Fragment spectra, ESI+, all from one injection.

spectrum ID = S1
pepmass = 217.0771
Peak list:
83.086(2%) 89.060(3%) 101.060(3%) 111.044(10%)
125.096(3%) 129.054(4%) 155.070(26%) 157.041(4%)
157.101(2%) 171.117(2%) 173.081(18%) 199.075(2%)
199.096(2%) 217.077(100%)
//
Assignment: Best ion formula, uncertain: C13H14OP+. A better scan would help confirm this. RT = 890 s

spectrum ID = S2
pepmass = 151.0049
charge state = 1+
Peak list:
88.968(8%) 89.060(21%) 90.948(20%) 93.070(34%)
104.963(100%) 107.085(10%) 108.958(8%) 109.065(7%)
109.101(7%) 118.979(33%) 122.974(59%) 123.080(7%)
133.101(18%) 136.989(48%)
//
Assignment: Likely inorganic or metal-containing ion. RT = 891 s

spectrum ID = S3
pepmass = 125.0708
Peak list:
55.054(2%) [C4H7+ (loss of C2H2N2O)] 67.054(1%) [C5H7+ (loss of CH2N2O)] 69.033(2%) [C4H5O+ (loss of C2H4N2)] 79.054(2%)
81.070(1%) 83.049(2%) [C5H7O+ (loss of CH2N2)] 94.123(1%) 95.060(3%) [C5H7N2+ (loss of CH2O)]
95.086(1%) 96.068(7%) 97.065(3%) 107.085(3%)
111.020(1%) 125.071(100%) [C6H9N2O+ precursor]
//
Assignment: Ion C6H9N2O+, likely [M+H]+ of C6H8N2O; structure open. RT = 892 s.
Chance of each structure for C6H8N2O [M+H]+: Cn1cnc(CC=O)c1 23%; 2-(3-methylimidazol-4-yl)acetaldehyde, Cn1cncc1CC=O 7%; none of these 70%

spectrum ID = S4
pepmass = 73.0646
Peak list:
53.002(2%) 53.039(3%) 55.054(100%) [C4H7+ (loss of H2O)] 58.041(3%)
73.065(63%) [C4H9O+ precursor]
//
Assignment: Ion C4H9O+, likely [M+H]+ of C4H8O; structure open. Likely class: Organooxygen compounds. RT = 892 s.
Chance of each structure for C4H8O [M+H]+: Butanone, CCC(C)=O 47%; 2-methylpropanal, CC(C)C=O 11%; none of these 42%

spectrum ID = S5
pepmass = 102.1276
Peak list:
56.050(1%) 57.070(1%) [C4H9+ (loss of C2H7N)] 58.065(7%) [C3H8N+ (loss of C3H8)] 60.044(1%)
60.081(1%) [C3H10N+ (loss of C3H6)] 72.081(2%) [C4H10N+ (loss of C2H6)] 74.060(4%) 74.096(12%) [C4H12N+ (loss of C2H4)]
85.028(1%) 102.128(100%) [C6H16N+ precursor]
//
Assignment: [M+H]+ of C6H15N, probably Triethylamine, CCN(CC)CC. RT = 895 s.
Chance of each structure for C6H15N [M+H]+: Triethylamine, CCN(CC)CC 75%; none of these 25%

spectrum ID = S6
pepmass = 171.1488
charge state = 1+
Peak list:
57.070(4%) [C4H9+] 72.044(17%) [C3H6NO+ (loss of C6H13N)] 73.028(2%) 83.085(5%) [C6H11+ (loss of C3H8N2O)]
87.044(1%) 89.071(41%) [C3H9N2O+ (loss of C6H10)] 93.070(2%) 111.080(1%)
125.096(2%) [C8H13O+ (loss of CH6N2)] 143.085(4%) 153.091(3%) 156.093(2%)
157.017(2%) 171.149(100%) [C9H19N2O+ precursor]
//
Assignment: Ion C9H19N2O+, likely [M+H]+ of C9H18N2O; structure open. RT = 895 s.
Chance of each structure for C9H18N2O [M+H]+: 3-Cyclohexyl-1,1-dimethylurea, CN(C)C(=O)NC1CCCCC1 34%; none of these 66%

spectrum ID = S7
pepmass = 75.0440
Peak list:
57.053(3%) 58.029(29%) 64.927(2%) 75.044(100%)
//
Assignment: Ion C3H7O2+, likely [M+H]+ of C3H6O2; structure open. RT = 896 s

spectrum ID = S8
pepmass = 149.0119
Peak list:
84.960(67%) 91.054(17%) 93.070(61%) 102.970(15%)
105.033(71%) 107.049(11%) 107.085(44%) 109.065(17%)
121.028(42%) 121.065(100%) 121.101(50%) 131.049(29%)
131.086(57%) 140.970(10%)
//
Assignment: Mass differences fit C2H6O to 102.970. RT = 896 s

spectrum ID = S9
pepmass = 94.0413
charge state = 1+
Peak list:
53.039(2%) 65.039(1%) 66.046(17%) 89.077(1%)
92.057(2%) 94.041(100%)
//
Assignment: Mass differences fit CO to 66.046. Fragments with one fitting formula: 65.039 C5H5+, 53.039 C4H5+. RT = 897 s

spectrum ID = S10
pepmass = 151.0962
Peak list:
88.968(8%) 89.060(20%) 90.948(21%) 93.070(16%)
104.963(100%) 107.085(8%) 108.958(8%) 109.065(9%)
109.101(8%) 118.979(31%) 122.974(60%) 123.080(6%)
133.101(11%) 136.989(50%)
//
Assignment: Ion C6H15O4+, likely [M+H]+ of C6H14O4; structure open. Some main peaks are unassigned, so the spectrum may be mixed. RT = 897 s

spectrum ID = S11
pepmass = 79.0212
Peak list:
61.011(19%) [C2H5S+ (loss of H2O)] 62.019(4%) 62.990(2%) 63.998(53%)
79.021(100%) [C2H7OS+ precursor]
//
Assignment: Dimethyl sulfoxide, C[S+](C)[O-]; C2H6OS, [M+H]+. No standard was run. RT = 899 s.
Chance of each structure for C2H6OS [M+H]+: Dimethyl sulfoxide, C[S+](C)[O-] 90%; none of these 10%

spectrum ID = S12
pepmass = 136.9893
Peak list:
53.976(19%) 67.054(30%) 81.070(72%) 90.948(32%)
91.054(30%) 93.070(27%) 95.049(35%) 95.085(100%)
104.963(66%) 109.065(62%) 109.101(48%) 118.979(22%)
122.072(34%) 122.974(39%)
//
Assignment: Likely iron adduct ion: FeC2H9O3+. RT = 900 s

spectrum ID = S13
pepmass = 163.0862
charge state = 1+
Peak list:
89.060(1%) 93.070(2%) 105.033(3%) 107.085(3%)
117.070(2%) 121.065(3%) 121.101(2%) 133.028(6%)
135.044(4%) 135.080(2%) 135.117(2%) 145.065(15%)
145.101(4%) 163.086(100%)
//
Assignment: Ion C9H11N2O+, likely [M+H]+ of C9H10N2O; structure open. RT = 902 s

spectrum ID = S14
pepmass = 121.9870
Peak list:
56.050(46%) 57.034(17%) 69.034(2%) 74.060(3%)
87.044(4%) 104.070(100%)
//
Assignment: Unassigned. RT = 904 s

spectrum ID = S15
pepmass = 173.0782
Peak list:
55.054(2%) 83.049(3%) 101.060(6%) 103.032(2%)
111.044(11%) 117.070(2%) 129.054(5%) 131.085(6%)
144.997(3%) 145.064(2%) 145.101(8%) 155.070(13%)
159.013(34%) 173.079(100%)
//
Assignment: No confident match or formula. RT = 904 s

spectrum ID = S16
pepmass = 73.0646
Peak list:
53.039(3%) 55.054(100%) [C4H7+ (loss of H2O)] 58.041(2%) 73.065(67%) [C4H9O+ precursor]
//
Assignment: Ion C4H9O+, likely [M+H]+ of C4H8O; structure open. RT = 905 s.
Chance of each structure for C4H8O [M+H]+: Butanone, CCC(C)=O 47%; 2-methylpropanal, CC(C)C=O 11%; none of these 42%

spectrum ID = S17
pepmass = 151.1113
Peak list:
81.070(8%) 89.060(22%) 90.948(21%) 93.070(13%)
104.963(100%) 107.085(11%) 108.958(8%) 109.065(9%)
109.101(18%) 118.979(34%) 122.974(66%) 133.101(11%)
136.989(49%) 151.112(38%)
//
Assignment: Best ion formula, uncertain: C10H15O+. Some main peaks are unassigned, so the spectrum may be mixed. RT = 906 s

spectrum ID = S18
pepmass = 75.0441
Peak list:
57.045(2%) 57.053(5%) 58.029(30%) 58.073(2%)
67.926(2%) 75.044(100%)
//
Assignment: Ion C3H7O2+, likely [M+H]+ of C3H6O2; structure open. RT = 908 s

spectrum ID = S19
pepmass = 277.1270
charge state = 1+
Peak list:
105.018(3%) 129.018(4%) 133.049(8%) [C5H9O4+] 138.055(7%)
149.096(3%) 157.013(2%) 157.049(100%) [C7H9O4+] 189.128(2%)
217.122(5%) 231.138(6%) 241.122(3%) 245.080(3%)
259.131(6%) 259.169(5%)
//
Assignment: Tentatively Triethyl citrate, CCOC(=O)CC(O)(CC(=O)OCC)C(=O)OCC (C12H20O7, [M+H]+). RT = 909 s.
Chance of each structure for C12H20O7 [M+H]+: Triethyl citrate, CCOC(=O)CC(O)(CC(=O)OCC)C(=O)OCC 59%; diethyl 3-hydroxy-3-(2-methoxyacetyl)pentanedioate, CCOC(=O)CC(O)(CC(=O)OCC)C(=O)COC 3%; none of these 38%

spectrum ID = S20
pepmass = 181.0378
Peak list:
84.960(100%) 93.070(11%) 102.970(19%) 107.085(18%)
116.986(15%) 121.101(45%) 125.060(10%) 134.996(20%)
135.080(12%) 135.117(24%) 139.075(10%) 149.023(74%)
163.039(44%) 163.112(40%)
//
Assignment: Likely calcium adduct ion: CaC4H13O5+. RT = 909 s

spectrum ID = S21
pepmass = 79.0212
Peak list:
61.011(19%) [C2H5S+ (loss of H2O)] 62.019(4%) 62.990(2%) 63.998(55%)
79.021(100%) [C2H7OS+ precursor]
//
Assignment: Dimethyl sulfoxide, C[S+](C)[O-]; C2H6OS, [M+H]+. No standard was run. RT = 910 s.
Chance of each structure for C2H6OS [M+H]+: Dimethyl sulfoxide, C[S+](C)[O-] 90%; none of these 10%

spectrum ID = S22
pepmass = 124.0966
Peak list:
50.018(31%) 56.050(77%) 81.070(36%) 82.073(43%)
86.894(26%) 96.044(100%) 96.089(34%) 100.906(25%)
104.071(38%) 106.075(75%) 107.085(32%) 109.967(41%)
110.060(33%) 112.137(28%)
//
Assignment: Best ion formula, uncertain: C4H14NO3+. A better scan would help confirm this. RT = 910 s

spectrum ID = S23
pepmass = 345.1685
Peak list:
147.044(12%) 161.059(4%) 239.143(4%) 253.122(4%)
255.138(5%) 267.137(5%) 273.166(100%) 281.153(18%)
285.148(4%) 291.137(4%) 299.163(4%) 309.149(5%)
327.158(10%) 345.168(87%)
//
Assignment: Ion C20H25O5+, likely [M+H]+ of C20H24O5; structure open. RT = 912 s

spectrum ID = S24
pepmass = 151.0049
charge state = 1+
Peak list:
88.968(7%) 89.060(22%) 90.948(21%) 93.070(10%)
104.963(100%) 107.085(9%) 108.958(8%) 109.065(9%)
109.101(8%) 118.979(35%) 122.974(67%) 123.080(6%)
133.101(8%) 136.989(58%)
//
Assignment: Likely inorganic or metal-containing ion. RT = 913 s

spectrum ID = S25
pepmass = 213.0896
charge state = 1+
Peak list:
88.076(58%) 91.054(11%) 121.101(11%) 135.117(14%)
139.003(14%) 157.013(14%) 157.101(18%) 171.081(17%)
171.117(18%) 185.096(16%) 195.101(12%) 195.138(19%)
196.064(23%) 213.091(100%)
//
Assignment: Best ion formula, uncertain: C14H13O2+. A better scan would help confirm this. RT = 914 s

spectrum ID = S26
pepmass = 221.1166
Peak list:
83.049(26%) [C5H7O+] 119.086(13%) [C9H11+] 133.101(17%) [C10H13+ (loss of C3H4O3)] 137.060(35%) [C8H9O2+ (loss of C5H8O)]
147.117(13%) [C11H15+ (loss of C2H2O3)] 161.096(18%) [C11H13O+ (loss of C2H4O2)] 161.132(31%) 163.112(15%) [C11H15O+ (loss of C2H2O2)]
165.055(100%) [C9H9O3+ (loss of C4H8)] 175.112(16%) [C12H15O+ (loss of CH2O2)] 175.148(22%) 203.107(26%) [C13H15O2+ (loss of H2O)]
203.143(34%) 221.117(86%) [C13H17O3+ precursor]
//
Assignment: Ion C13H17O3+, likely [M+H]+ of C13H16O3; structure open. RT = 915 s

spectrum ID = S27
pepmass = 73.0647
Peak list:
53.002(2%) 53.039(3%) 55.054(100%) [C4H7+ (loss of H2O)] 58.041(3%)
73.065(64%) [C4H9O+ precursor]
//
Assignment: Ion C4H9O+, likely [M+H]+ of C4H8O; structure open. Likely class: Organooxygen compounds. RT = 916 s.
Chance of each structure for C4H8O [M+H]+: Butanone, CCC(C)=O 47%; 2-methylpropanal, CC(C)C=O 11%; none of these 42%

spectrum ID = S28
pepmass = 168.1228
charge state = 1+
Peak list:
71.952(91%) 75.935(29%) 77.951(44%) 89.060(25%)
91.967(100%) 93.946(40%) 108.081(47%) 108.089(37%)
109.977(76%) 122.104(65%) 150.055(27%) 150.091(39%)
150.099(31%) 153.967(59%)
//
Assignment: Best ion formula, uncertain: C6H18NO4+. Another ion of the same compound would help confirm this. RT = 916 s

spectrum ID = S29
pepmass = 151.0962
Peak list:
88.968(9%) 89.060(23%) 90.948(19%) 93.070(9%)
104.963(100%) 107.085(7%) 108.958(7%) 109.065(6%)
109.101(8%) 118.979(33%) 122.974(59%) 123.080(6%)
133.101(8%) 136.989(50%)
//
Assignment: Ion C6H15O4+, likely [M+H]+ of C6H14O4; structure open. Some main peaks are unassigned, so the spectrum may be mixed. RT = 918 s

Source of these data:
Acquired on: Q Exactive HF
Study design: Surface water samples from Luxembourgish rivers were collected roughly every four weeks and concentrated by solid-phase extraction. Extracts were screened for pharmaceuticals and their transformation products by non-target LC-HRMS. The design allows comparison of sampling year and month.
Material: river surface water
Setting: river, Luxembourg monitoring
Method: LC-HRMS Q Exactive HF, positive mode
Extract: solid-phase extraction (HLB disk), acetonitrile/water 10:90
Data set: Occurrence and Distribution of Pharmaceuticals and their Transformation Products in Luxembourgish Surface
